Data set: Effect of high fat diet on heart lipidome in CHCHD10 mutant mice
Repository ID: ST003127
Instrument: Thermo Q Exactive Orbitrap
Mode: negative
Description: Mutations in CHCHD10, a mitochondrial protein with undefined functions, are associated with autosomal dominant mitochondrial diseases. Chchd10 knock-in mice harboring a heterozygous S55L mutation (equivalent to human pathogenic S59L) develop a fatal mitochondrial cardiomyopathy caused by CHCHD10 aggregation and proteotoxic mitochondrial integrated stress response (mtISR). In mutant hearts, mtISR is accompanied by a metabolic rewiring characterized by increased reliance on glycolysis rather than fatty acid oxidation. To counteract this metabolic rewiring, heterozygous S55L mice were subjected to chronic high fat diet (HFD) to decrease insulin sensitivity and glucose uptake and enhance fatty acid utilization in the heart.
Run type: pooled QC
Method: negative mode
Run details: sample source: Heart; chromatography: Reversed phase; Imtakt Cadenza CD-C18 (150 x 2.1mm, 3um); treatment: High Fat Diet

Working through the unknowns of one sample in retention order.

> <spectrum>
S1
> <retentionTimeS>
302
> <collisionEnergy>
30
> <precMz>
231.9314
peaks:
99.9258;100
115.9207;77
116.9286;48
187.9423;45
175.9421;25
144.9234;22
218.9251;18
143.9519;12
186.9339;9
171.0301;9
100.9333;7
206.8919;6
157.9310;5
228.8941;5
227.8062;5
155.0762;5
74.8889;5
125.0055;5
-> Likely inorganic or metal-containing ion.

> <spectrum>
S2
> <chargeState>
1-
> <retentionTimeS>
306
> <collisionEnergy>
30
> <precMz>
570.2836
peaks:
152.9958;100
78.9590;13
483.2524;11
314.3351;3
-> Probably LPS 22:5, C28H46NO9P, as [M-H]-.
Peak assignments: 483.2524: C25H40O7P-; 152.9958: C3H6O5P-; 78.9590: O3P-

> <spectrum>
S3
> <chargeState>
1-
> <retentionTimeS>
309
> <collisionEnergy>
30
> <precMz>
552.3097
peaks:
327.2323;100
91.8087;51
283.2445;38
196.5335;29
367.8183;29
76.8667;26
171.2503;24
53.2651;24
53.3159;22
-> The ion is C29H47NO7P-. This scan alone may not settle the call. Much of the strong signal is not assigned to this ion.

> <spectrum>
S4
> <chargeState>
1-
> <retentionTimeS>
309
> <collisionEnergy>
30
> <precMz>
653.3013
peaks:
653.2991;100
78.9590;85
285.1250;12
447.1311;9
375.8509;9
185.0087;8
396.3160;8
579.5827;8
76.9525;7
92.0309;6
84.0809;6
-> Tentative composition C33H51O9P2-.
Peak assignments: 653.2991: C33H51O9P2- precursor; 185.0087: C7H5O6-; 78.9590: O3P-

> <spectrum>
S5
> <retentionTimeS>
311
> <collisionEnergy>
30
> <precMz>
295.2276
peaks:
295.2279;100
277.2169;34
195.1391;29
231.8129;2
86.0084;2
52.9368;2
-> Probably FA 18:2;O, C18H32O3, as [M-H]-.
Peak assignments: 295.2279: C18H31O3- precursor; 277.2169: C18H29O2-; 195.1391: C12H19O2-

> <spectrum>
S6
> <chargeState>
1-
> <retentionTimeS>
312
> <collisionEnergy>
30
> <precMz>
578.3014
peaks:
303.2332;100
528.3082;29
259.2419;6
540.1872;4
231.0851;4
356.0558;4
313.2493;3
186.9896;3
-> C28H50ClNO7P-; most likely C28H50NO7P as [M+Cl]-. No structure assigned. Class: Glycerophospholipids.
Peak assignments: 303.2332: C20H31O2-

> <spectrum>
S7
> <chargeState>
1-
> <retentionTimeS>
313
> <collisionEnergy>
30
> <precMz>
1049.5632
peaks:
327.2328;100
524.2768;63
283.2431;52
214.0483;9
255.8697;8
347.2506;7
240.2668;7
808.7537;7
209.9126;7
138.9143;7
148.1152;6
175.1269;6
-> Tentative composition C54H87N2O14P2-. Class: Glycerophospholipids.
Peak assignments: 214.0483: C5H13NO6P-

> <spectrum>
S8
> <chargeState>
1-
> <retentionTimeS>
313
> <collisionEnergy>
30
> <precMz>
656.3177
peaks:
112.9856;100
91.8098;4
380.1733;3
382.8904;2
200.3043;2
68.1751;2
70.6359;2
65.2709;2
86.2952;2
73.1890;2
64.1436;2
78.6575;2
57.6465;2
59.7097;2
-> The ion is C30H52NNaO11P-. Another ion of the same compound would help confirm this.
Peak assignments: 112.9856: C2H2NaO4-

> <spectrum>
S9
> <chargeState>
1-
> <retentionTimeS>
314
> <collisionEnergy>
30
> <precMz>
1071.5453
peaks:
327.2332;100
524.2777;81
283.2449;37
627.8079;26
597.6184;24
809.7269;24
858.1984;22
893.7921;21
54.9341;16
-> Tentative composition C54H86N2NaO14P2-. Another ion of the same compound would help confirm this. Much of the strong signal is not assigned to this ion.

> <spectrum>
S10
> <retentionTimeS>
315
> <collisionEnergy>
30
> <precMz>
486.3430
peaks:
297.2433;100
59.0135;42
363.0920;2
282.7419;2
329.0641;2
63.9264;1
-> Tentative composition C26H48NO7-.
Peak assignments: 297.2433: C18H33O3-; 59.0135: C2H3O2-

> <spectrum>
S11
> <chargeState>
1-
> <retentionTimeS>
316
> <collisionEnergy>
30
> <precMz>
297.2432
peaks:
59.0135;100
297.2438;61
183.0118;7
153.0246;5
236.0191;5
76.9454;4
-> C18H33O3-; most likely C18H34O3 as [M-H]-. No structure assigned.
Peak assignments: 297.2438: C18H33O3- precursor; 59.0135: C2H3O2-

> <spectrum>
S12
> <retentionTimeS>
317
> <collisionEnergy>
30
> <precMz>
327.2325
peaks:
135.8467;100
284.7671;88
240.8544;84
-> The ion is C22H31O2-. May be an in-source fragment.

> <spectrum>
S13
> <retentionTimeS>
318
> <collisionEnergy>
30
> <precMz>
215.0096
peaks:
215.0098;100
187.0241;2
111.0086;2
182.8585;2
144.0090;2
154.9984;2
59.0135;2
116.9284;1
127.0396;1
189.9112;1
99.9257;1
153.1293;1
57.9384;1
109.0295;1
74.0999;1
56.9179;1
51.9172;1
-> Tentative composition C10H3N2O4-. This scan alone may not settle the call.

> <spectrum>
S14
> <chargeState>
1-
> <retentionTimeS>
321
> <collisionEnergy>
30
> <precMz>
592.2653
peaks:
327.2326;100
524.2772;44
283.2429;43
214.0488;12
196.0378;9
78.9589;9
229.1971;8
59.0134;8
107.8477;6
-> Tentatively the lipid LPE 22:6 (C27H44NO7P, [M-H+HCOONa]-). Another ion of the same compound would help confirm this.
Peak assignments: 327.2326: C22H31O2-; 283.2429: C21H31-; 229.1971: C17H25-; 78.9589: O3P-; 59.0134: C2H3O2-

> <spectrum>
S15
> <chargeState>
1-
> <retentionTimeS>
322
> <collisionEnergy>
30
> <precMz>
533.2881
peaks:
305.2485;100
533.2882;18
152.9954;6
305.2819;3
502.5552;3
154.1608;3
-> Tentative composition C26H46O9P-.
Peak assignments: 533.2882: C26H46O9P- precursor; 305.2485: C20H33O2-; 152.9954: C3H6O5P-

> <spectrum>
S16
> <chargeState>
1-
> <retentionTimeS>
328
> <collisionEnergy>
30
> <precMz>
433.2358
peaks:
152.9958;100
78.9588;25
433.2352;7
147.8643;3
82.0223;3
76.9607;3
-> Probably LPA 18:2, C21H39O7P, as [M-H]-.
Peak assignments: 433.2352: C21H38O7P- precursor; 152.9958: C3H6O5P-; 78.9588: O3P-

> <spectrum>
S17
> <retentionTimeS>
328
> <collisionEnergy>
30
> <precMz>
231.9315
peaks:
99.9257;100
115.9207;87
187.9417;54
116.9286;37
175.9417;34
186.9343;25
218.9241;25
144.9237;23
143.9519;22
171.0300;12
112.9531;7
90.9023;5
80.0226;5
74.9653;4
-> Likely inorganic or metal-containing ion.

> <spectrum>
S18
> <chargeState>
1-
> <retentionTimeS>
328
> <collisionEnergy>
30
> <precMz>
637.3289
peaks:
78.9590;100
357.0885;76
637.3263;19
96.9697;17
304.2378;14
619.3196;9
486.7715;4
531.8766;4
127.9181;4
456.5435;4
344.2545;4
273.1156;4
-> Tentative formulas, best first: C29H54N2O9PS- (score 0.77, explains 71%). Top candidate: [M-H]- of C29H55N2O9PS. Assuming C29H54N2O9PS-: fragments: 619.3196 C29H52N2O8PS-, 357.0885 C11H22N2O7PS-, 96.9697 H2O4P-, 78.9590 O3P-.

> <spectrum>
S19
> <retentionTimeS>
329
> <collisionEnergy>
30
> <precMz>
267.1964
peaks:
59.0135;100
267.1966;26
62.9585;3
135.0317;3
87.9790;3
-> C16H27O3-; most likely C16H28O3 as [M-H]-. No structure assigned.
Peak assignments: 267.1966: C16H27O3- precursor; 59.0135: C2H3O2-
